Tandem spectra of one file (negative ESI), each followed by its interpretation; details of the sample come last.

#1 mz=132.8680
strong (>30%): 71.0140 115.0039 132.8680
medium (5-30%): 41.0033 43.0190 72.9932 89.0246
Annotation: Formula: undetermined. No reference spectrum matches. The spectrum may be mixed. Eluted at 15.6 min. Energy setting: 77.

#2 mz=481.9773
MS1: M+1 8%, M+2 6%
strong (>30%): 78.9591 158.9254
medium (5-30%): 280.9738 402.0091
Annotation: Likely Cytidine triphosphate, Nc1ccn(C2OC(COP(=O)(O)OP(=O)(O)OP(=O)(O)O)C(O)C2O)c(=O)n1 or a close isomer (C9H16N3O14P3, [M-H]-). Likely class: Pyrimidine nucleotides. Eluted at 15.7 min. Energy setting: 77.
Ranked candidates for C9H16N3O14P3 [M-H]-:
  Cytidine triphosphate, Nc1ccn(C2OC(COP(=O)(O)OP(=O)(O)OP(=O)(O)O)C(O)C2O)c(=O)n1 (0.50)
  Nc1nc(=O)n(C2CC(O)C(CO)O2)cc1OP(=O)(O)OP(=O)(O)OP(=O)(O)O (0.05)
  N=c1ccn(C2CC(O)C(COP(=O)(O)OP(=O)(O)OP(=O)(O)O)O2)c(=O)n1O (0.04)
  Nc1ccn(C2OC(CO)C(O)C2OP(=O)(O)OP(=O)(O)OP(=O)(O)O)c(=O)n1 (0.04)
  something else (0.37)
Peak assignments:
  78.9591: O3P-
  280.9738: C6H7N2O7P2-

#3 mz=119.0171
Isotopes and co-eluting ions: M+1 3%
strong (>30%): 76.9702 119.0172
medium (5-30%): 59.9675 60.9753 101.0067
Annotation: Ion formula probably C4H7O2S-. Likely class: Sulfonyls. Eluted at 15.7 min. Energy setting: 77.
Peak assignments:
  60.9753: CHOS- loss of C3H6O
  76.9702: CHO2S- loss of C3H6
  101.0067: C4H5OS- loss of H2O
  119.0172: precursor

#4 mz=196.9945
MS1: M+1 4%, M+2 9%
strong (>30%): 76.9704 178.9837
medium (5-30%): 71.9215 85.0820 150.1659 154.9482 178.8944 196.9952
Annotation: Reads as inorganic or metal-containing ion. Eluted at 15.7 min. Energy setting: 77.

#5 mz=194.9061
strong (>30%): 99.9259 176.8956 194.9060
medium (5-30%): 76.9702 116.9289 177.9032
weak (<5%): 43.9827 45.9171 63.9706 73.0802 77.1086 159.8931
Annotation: Reads as inorganic or metal-containing ion. Eluted at 15.7 min. Energy setting: 77.

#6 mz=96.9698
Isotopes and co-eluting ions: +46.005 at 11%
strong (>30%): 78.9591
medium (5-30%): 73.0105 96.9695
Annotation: Ion formula probably CH2ClO3-. This scan alone may not settle the call. Eluted at 15.7 min. Energy setting: 77.
Ranked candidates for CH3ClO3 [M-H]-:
  chloromethanetriol, OC(O)(O)Cl (0.22)
  something else (0.78)
Peak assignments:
  78.9591: CClO2- loss of H2O
  96.9695: precursor

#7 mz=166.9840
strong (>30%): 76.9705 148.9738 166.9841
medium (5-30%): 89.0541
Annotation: Ion formula probably C4H7O3S2-. This scan alone may not settle the call. Eluted at 15.7 min. Energy setting: 77.
Ranked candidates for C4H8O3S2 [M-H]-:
  2,3-bis(sulfanyl)oxolane-2,4-diol, OC1COC(O)(S)C1S (0.06)
  CSS(=O)(=O)C=CCO (in silico) (0.04)
  something else (0.90)
Peak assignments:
  76.9705: CHO2S- loss of C3H6OS
  148.9738: C4H5O2S2- loss of H2O
  166.9841: precursor

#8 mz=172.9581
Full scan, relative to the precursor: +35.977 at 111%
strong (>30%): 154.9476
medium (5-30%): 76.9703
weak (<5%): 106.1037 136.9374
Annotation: Ion formula probably C2H5O5S2-. This scan alone may not settle the call. Eluted at 15.7 min. Energy setting: 77.
Peak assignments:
  76.9703: CHO2S- loss of CH4O3S
  136.9374: C2HO3S2- loss of 2 H2O
  154.9476: C2H3O4S2- loss of H2O

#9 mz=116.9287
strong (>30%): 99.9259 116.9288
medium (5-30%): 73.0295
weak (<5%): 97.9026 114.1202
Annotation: Reads as inorganic or metal-containing ion. Eluted at 15.7 min. Energy setting: 77.

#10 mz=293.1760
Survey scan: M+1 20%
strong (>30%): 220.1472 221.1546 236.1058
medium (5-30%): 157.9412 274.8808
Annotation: Tentative formulas, best first: C17H25O4- 0.90. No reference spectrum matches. Eluted at 15.7 min. Energy setting: 77.

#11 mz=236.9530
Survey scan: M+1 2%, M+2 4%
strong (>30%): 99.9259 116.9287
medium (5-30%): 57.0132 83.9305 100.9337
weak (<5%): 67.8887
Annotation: Reads as inorganic or metal-containing ion. This scan alone may not settle the call. Eluted at 15.7 min. Energy setting: 77.

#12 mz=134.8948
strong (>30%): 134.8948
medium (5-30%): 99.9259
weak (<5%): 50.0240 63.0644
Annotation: Reads as inorganic or metal-containing ion. This scan alone may not settle the call. Eluted at 15.7 min. Energy setting: 77.

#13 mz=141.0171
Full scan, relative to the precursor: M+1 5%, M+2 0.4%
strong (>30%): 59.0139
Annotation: Ion formula probably C4H6NaO4-. This ion alone may not settle the call. Eluted at 15.7 min. Energy setting: 77.
Peak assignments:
  59.0139: C2H3O2- loss of C2H3NaO2

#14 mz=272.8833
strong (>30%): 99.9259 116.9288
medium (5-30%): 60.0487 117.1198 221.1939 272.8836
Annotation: Reads as inorganic or metal-containing ion. Eluted at 15.7 min. Energy setting: 77.

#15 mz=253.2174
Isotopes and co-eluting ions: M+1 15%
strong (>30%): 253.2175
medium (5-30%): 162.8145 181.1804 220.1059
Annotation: Ion formula C16H29O2-; adduct and structure open. Eluted at 15.7 min. Energy setting: 77.

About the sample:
MS platform: Thermo Orbitrap Exploris 240
Sample: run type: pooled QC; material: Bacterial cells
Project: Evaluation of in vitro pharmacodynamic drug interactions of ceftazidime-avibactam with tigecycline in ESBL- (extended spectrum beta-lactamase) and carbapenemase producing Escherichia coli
